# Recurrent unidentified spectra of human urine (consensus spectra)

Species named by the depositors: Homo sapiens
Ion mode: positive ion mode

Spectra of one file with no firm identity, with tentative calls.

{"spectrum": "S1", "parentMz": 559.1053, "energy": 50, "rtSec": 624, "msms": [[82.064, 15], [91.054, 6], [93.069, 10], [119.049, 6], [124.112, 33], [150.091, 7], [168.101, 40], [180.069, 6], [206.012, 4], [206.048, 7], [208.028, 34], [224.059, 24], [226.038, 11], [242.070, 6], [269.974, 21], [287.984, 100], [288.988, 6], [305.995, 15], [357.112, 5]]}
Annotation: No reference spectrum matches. Candidate ion formulas, none certain: C18H25N4NaO13P+, score 0.19.

{"spectrum": "S2", "parentMz": 309.1547, "energy": 30, "rtSec": 630, "msms": [[59.049, 26, "C3H7O+"], [87.044, 27, "C4H7O2+"], [89.060, 11, "C4H9O2+"], [99.044, 5, "C5H7O2+"], [103.039, 100, "C4H7O3+"], [103.076, 20, "C5H11O2+"], [209.129, 14], [229.049, 7]]}
Annotation: Best ion formula, uncertain: C13H25O8+. Estimated probability 0.79.

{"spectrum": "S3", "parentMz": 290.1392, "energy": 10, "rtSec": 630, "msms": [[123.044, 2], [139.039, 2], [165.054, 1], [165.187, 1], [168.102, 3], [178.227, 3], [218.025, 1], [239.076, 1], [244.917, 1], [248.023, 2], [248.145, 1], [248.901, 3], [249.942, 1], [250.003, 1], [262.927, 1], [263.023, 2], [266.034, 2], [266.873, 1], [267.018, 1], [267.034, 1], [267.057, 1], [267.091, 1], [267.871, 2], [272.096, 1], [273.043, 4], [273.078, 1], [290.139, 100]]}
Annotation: Best ion formula, uncertain: C16H20NO4+.

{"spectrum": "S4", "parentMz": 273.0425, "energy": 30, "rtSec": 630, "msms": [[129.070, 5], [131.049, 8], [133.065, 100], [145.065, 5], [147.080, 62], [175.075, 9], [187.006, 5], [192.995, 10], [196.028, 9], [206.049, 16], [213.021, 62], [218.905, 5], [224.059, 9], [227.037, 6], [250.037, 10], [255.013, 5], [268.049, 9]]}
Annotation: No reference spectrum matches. Formula: undetermined. Losses from the precursor: C2H4O2 to 213.021. Small ions: 147.080 C10H11O+, 131.049 C9H7O+.

{"spectrum": "S5", "parentMz": 254.0093, "energy": 30, "rtSec": 630, "msms": [[56.965, 8], [67.054, 8, "C5H7+"], [68.049, 7, "C4H6N+"], [69.070, 8, "C5H9+"], [81.070, 10, "C6H9+"], [85.028, 25, "C4H5O2+"], [92.049, 10, "C6H6N+"], [95.086, 12], [108.044, 23, "C6H6NO+"], [110.060, 8, "C6H8NO+"], [114.066, 12], [120.081, 8], [124.021, 8, "C6H6NS+"], [131.974, 9], [134.060, 8, "C8H8NO+"], [137.060, 12, "C8H9O2+"], [138.055, 8, "C7H8NO2+"], [149.985, 9], [156.011, 23, "C6H6NO2S+ (loss of C2H3NaO3)"], [162.022, 7, "C5H8NO3S+ (loss of C3HNaO2)"], [164.107, 10], [174.053, 100, "C8H9NNaO2+ (loss of SO3)"], [175.056, 8], [190.086, 8], [206.034, 7], [214.046, 9], [230.060, 11], [232.057, 16]]}
Annotation: Tentatively Paracetamol sulfate, CC(=O)Nc1ccc(OS(=O)(=O)O)cc1 (C8H9NO5S, [M+Na]+). Estimated probability 0.62.
Candidates for C8H9NO5S [M+Na]+, with the chance of each: Paracetamol sulfate, CC(=O)Nc1ccc(OS(=O)(=O)O)cc1: 0.62 | not listed: 0.38

{"spectrum": "S6", "parentMz": 447.1182, "energy": 10, "rtSec": 630, "msms": [[254.060, 100, "C10H12N3O3S+"], [271.060, 12], [401.112, 5, "C15H21N4O7S+ (loss of CH2O2)"], [419.123, 7, "C15H23N4O8S+ (loss of CO)"], [430.092, 36, "C16H20N3O9S+ (loss of NH3)"], [447.115, 30, "C16H23N4O9S+ precursor"]]}
Annotation: Ion C16H23N4O9S+, likely [M+NH4]+ of C16H19N3O9S; structure open. Estimated probability 0.74.
Candidates for C16H19N3O9S [M+NH4]+, with the chance of each: Cc1cc(N(C2OC(C(=O)O)C(O)C(O)C2O)S(=O)(=O)c2ccc(N)cc2)no1: 0.39 | Cc1cc(NS(=O)(=O)c2ccc(NC3OC(C(=O)O)C(O)C(O)C3O)cc2)no1 (in silico): 0.04 | not listed: 0.57

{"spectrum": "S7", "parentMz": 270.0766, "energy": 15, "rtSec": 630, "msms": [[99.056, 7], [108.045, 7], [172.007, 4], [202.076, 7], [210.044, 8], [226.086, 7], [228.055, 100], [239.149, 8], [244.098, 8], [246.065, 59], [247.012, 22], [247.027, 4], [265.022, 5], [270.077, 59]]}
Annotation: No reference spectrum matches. Formula: undetermined. Small ions: 108.045 C6H6NO+, 99.056 C4H7N2O+.

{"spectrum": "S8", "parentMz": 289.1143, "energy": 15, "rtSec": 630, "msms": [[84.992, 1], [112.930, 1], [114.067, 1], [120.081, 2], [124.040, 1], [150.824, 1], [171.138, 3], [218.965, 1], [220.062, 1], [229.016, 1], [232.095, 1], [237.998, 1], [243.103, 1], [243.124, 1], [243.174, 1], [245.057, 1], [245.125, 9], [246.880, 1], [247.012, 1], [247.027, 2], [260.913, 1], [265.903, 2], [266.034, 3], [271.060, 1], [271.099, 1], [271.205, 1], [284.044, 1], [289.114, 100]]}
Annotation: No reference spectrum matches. Formula: undetermined. Losses from the precursor: CO2 to 245.125. Small ions: 124.040 C6H6NO2+, 120.081 C8H10N+, 114.067 C4H8N3O+. Commonly read as 120.081 (phenylalanine immonium), though other structures fit.

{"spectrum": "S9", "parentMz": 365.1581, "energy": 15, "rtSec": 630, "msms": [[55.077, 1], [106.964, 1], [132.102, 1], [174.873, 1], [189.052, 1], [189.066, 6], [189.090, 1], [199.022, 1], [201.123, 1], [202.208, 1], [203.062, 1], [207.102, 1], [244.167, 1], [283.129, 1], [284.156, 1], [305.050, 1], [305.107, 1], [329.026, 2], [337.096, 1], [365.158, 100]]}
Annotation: Best ion formula, uncertain: C14H30KO8+. Another ion of the same compound would help confirm this.

{"spectrum": "S10", "parentMz": 367.1027, "energy": 15, "rtSec": 630, "msms": [[191.070, 100, "C11H11O3+"], [191.107, 13, "C12H15O2+"], [191.118, 4], [204.066, 5], [321.031, 6], [321.122, 4], [339.039, 4], [367.103, 46, "C17H19O9+ precursor"]]}
Annotation: Ion C17H19O9+, likely [M+H]+ of C17H18O9; structure open. A better scan would help confirm this. Estimated probability 0.82.

{"spectrum": "S11", "parentMz": 385.1483, "energy": 15, "rtSec": 630, "msms": [[172.117, 2], [176.071, 2], [179.969, 2], [189.091, 2, "C12H13O2+"], [191.106, 4, "C12H15O2+"], [191.117, 2], [199.021, 2, "C6H8NaO6+"], [207.100, 2, "C10H16NaO3+"], [209.080, 5], [209.116, 31, "C10H18NaO3+"], [209.164, 2], [223.796, 2], [232.997, 2], [279.017, 3], [297.029, 2], [300.670, 2], [316.732, 1], [320.200, 2], [343.117, 2], [343.143, 2], [367.138, 2, "C16H24NaO8+ (loss of H2O)"], [385.147, 100, "C16H26NaO9+ precursor"]]}
Annotation: Ion C16H26NaO9+, likely [M+Na]+ of C16H26O9; structure open. A better scan would help confirm this. Estimated probability 0.88.

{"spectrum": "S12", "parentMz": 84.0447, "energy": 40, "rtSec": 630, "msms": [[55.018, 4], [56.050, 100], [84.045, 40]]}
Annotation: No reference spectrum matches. Candidate ion formulas, none certain: C4H6NO+, score 0.37. Losses from the precursor: CO to 56.050. Small ions: 56.050 C3H6N+.

{"spectrum": "S13", "parentMz": 616.2434, "energy": 15, "rtSec": 630, "msms": [[97.877, 4], [122.027, 27, "C3H8NO2S+"], [221.040, 4], [236.133, 3, "C10H22NO3S+"], [236.817, 4], [242.026, 4], [255.174, 8, "C18H23O+"], [281.910, 4], [283.736, 4], [301.180, 36, "C19H25O3+"], [310.090, 4, "C18H16NO2S+"], [319.192, 8, "C19H27O4+"], [422.200, 9, "C22H32NO5S+"], [440.043, 13], [440.211, 85, "C22H34NO6S+"], [503.210, 6, "C27H35O7S+"], [557.178, 5], [616.243, 100, "C28H42NO12S+ precursor"]]}
Annotation: Ion C28H42NO12S+, likely [M+H]+ of C28H41NO12S; structure open. A better scan would help confirm this. Estimated probability 0.86.

{"spectrum": "S14", "parentMz": 198.1486, "energy": 20, "rtSec": 630, "msms": [[56.050, 41, "C3H6N+"], [67.054, 6, "C5H7+"], [70.029, 16, "C3H4NO+"], [81.070, 8, "C6H9+"], [83.086, 5, "C6H11+"], [93.070, 10, "C7H9+"], [95.086, 11, "C7H11+"], [107.086, 5, "C8H11+ (loss of C3H9NO2)"], [108.045, 11, "C6H6NO+ (loss of C5H14O)"], [115.965, 27], [116.962, 31], [121.101, 6, "C9H13+ (loss of C2H7NO2)"], [133.975, 9], [134.973, 23], [135.117, 18, "C10H15+ (loss of CH5NO2)"], [152.107, 8, "C9H14NO+ (loss of C2H6O)"], [152.144, 7, "C10H18N+ (loss of CH2O2)"], [152.984, 7], [156.048, 18], [156.991, 10], [157.989, 10], [162.128, 7, "C11H16N+ (loss of 2 H2O)"], [163.112, 7, "C11H15O+ (loss of H2O + NH3)"], [174.990, 11], [175.999, 5], [178.225, 9], [180.139, 76, "C11H18NO+ (loss of H2O)"], [198.149, 100, "C11H20NO2+ precursor"]]}
Annotation: Best ion formula, uncertain: C11H20NO2+. Estimated probability 0.77.

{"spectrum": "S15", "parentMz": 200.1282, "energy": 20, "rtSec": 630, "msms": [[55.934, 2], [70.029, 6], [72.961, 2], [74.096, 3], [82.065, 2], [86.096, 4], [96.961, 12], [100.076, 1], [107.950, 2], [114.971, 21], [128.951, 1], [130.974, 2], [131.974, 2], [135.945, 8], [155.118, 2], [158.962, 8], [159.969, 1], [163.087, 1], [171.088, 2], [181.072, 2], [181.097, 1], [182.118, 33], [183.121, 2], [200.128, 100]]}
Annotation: Ion C10H18NO3+, likely [M+H]+ of C10H17NO3; structure open.

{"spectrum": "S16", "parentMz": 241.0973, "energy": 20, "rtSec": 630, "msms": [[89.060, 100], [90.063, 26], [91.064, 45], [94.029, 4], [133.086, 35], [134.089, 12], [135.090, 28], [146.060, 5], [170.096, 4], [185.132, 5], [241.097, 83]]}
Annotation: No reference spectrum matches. Formula: undetermined. Small ions: 89.060 C4H9O2+. Commonly read as 89.060 (polyethylene glycol unit), though other structures fit.

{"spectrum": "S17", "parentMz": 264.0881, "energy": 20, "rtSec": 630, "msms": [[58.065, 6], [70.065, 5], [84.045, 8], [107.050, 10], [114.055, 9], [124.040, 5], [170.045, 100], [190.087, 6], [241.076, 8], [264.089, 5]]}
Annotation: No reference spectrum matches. Formula: undetermined. Small ions: 170.045 C7H8NO4+, 124.040 C6H6NO2+, 114.055 C5H8NO2+, 107.050 C7H7O+, 84.045 C4H6NO+, 58.065 C3H8N+.

{"spectrum": "S18", "parentMz": 267.1748, "energy": 20, "rtSec": 630, "msms": [[73.029, 4], [85.065, 11, "C5H9O+"], [89.060, 6], [133.086, 7], [136.076, 5], [152.032, 3], [159.994, 3], [169.059, 4], [183.033, 4], [183.117, 4, "C14H15+ (loss of C5H8O)"], [201.021, 6], [207.117, 3, "C16H15+ (loss of C3H8O)"], [211.112, 4, "C15H15O+ (loss of C4H8)"], [224.121, 3], [225.128, 53, "C16H17O+ (loss of C3H6)"], [227.001, 4], [231.102, 5], [239.143, 3, "C17H19O+ (loss of C2H4)"], [243.972, 4], [244.886, 3], [245.011, 8], [249.112, 5], [249.163, 3], [249.185, 4], [250.105, 3], [252.910, 3], [257.033, 7], [267.174, 100, "C19H23O+ precursor"]]}
Annotation: Best ion formula, uncertain: C19H23O+. This spectrum alone may not be enough to confirm it. Estimated probability 0.70.

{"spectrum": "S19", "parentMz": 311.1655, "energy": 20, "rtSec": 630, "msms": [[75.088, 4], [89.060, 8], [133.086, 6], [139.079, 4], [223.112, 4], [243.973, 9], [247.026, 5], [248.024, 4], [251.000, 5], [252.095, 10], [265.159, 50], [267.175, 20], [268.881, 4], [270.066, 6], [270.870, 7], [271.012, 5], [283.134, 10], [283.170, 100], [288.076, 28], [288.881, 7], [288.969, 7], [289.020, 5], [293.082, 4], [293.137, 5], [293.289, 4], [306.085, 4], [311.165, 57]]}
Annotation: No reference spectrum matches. Formula: undetermined. Losses from the precursor: CO to 283.170, CO2 to 267.175, CH2O2 to 265.159. Small ions: 133.086 C6H13O3+, 89.060 C4H9O2+.
